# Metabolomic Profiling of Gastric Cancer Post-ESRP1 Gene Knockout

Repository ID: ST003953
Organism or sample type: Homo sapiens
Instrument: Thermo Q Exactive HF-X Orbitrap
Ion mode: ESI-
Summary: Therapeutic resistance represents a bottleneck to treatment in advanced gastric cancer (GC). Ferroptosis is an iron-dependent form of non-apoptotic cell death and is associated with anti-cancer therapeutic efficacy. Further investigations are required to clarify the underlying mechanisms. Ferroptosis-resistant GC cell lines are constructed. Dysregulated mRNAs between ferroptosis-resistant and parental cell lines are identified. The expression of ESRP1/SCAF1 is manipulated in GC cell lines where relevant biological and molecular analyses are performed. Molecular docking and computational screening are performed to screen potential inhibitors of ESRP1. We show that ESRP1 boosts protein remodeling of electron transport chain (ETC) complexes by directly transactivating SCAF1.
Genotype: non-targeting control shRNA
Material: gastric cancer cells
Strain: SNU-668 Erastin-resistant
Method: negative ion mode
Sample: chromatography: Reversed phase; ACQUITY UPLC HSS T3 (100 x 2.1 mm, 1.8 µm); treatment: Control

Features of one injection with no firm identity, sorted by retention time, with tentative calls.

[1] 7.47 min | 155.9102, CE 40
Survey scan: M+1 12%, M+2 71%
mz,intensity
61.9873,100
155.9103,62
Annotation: Reads as inorganic or metal-containing ion. A better scan would help confirm this.

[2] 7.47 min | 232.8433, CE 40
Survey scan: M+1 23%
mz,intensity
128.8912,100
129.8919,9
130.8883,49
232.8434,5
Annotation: Reads as inorganic or metal-containing ion.

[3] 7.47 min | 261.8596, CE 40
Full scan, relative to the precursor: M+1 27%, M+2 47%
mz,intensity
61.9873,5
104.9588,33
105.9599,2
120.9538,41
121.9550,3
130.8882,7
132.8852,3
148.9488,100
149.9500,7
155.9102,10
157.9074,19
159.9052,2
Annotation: Reads as inorganic or metal-containing ion.
